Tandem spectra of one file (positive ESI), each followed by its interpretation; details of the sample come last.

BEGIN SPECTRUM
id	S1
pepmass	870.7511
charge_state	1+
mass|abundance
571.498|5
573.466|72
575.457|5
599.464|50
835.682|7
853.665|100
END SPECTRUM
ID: The ion is C55H100NO6+. A better scan would help confirm this. Some main peaks are unassigned, so the spectrum may be mixed. tR 26.7 min.

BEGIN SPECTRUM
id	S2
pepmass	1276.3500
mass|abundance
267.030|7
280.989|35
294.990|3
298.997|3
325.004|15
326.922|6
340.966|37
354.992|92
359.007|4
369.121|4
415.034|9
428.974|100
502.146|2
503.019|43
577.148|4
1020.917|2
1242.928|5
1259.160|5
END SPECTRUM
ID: Likely siloxane background ion. A better scan would help confirm this. tR 26.1 min.

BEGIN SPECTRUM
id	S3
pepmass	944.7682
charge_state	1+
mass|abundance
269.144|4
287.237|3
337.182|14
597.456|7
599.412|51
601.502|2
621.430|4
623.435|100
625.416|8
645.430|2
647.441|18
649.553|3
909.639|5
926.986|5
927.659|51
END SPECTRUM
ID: Tentative composition C61H102NO6+. Some main peaks are unassigned, so the spectrum may be mixed. tR 26.4 min.

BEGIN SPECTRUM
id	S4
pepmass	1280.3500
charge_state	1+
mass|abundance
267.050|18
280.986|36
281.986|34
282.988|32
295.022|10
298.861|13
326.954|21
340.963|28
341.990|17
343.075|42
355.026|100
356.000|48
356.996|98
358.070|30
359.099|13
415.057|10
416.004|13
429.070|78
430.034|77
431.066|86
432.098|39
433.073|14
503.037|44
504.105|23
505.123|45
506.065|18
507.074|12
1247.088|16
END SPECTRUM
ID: Likely siloxane background ion. A better scan would help confirm this. tR 26.1 min.

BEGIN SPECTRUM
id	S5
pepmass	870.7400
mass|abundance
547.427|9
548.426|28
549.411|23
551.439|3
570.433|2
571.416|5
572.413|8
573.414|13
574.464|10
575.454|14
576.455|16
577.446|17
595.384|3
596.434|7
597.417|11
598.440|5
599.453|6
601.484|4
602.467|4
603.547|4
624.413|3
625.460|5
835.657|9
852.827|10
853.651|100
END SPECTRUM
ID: Tentative composition C55H98NO6+. What was isolated is the M+2 isotope of that ion. tR 26.5 min.

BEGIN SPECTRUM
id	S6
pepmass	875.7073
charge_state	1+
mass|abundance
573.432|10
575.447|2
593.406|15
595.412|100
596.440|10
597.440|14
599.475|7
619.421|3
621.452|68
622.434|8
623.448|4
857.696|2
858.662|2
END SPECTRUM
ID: The ion is C55H96NaO6+. A better scan would help confirm this. tR 26.7 min.

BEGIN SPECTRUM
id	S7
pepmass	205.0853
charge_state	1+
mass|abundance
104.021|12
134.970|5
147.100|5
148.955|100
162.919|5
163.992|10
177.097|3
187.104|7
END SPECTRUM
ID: Tentative composition C12H13O3+. A better scan would help confirm this. Some main peaks are unassigned, so the spectrum may be mixed. tR 26.2 min.

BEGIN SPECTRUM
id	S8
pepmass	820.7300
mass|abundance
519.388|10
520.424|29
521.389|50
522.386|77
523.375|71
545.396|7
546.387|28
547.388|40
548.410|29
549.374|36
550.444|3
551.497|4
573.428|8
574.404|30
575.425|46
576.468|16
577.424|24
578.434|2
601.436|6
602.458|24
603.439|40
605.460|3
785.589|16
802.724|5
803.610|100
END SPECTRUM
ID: Tentative composition C51H96NO6+. What was isolated is the M+2 isotope of that ion. tR 26.6 min.

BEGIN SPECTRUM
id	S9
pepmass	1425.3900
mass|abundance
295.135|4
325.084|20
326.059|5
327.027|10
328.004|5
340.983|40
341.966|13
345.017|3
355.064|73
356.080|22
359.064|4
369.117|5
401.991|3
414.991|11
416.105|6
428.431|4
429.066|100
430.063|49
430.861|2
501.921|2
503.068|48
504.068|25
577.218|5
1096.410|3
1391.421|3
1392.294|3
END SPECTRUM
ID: Likely siloxane background ion. A better scan would help confirm this. tR 26.6 min.

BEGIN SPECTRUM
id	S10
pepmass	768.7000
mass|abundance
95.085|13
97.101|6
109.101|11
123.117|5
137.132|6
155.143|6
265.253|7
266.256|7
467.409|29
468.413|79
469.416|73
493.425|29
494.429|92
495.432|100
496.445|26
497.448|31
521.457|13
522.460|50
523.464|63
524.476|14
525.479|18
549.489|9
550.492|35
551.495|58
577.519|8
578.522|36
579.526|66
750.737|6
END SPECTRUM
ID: Tentative composition C47H92NO6+. What was isolated is the M+2 isotope of that ion. tR 26.5 min.

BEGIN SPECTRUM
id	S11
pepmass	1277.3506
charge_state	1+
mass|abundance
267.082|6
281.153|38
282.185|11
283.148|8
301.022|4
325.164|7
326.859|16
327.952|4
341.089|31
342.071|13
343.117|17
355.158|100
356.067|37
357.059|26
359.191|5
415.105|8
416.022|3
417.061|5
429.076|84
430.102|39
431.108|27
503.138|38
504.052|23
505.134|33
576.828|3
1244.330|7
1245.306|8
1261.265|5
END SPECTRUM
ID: Likely siloxane background ion. A better scan would help confirm this. tR 26.0 min.

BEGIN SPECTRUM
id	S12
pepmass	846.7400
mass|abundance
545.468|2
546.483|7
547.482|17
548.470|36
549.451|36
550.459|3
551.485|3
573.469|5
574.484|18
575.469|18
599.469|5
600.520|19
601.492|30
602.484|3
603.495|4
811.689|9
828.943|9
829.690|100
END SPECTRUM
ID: Tentative composition C53H98NO6+. What was isolated is the M+2 isotope of that ion. tR 26.7 min.

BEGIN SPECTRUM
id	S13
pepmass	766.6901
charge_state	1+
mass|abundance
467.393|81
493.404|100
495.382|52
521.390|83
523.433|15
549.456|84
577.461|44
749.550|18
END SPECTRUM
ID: Tentative composition C47H92NO6+. Some main peaks are unassigned, so the spectrum may be mixed. tR 26.5 min.

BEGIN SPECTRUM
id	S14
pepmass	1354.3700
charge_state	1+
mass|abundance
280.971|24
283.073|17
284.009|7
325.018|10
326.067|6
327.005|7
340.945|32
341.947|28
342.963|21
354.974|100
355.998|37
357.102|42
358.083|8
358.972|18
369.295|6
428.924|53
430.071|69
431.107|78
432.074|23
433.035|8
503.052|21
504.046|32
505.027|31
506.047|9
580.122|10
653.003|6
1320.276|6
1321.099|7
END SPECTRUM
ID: Likely siloxane background ion. A better scan would help confirm this. tR 26.3 min.

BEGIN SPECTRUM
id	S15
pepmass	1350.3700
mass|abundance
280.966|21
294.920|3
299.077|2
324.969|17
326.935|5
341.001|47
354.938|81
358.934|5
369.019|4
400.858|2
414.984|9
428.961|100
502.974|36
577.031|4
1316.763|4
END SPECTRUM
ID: Likely siloxane background ion. A better scan would help confirm this. tR 26.3 min.

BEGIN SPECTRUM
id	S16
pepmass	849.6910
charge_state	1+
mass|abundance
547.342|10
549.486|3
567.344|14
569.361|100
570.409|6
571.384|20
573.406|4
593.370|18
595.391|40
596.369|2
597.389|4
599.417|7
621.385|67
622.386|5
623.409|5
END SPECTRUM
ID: The ion is C53H94NaO6+. A better scan would help confirm this. tR 26.7 min.

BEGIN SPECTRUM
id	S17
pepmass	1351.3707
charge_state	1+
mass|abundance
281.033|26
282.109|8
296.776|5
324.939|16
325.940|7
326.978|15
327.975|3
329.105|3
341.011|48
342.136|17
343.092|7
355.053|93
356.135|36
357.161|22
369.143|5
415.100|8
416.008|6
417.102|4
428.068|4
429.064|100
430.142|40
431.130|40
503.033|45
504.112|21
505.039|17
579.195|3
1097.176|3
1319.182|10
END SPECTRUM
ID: Likely siloxane background ion. A better scan would help confirm this. tR 26.3 min.

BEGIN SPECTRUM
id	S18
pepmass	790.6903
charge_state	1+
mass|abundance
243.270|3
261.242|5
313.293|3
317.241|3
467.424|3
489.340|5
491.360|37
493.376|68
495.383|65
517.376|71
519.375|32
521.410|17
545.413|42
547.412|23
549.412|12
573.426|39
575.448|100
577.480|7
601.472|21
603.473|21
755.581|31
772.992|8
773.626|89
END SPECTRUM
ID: The ion is C49H92NO6+. A better scan would help confirm this. Some main peaks are unassigned, so the spectrum may be mixed. tR 26.2 min.

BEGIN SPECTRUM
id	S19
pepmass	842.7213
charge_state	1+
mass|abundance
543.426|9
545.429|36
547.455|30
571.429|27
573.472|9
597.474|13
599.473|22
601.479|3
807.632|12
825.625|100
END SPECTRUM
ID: The ion is C53H96NO6+. A better scan would help confirm this. Some main peaks are unassigned, so the spectrum may be mixed. tR 26.2 min.

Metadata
Mass spectrometer: LTQ Velos ETD
Study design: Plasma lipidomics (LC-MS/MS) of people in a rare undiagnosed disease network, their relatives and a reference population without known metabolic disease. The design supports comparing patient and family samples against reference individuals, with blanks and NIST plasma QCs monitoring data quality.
Run type: pooled QC
Method: LC-MS/MS lipidomics positive mode
Project: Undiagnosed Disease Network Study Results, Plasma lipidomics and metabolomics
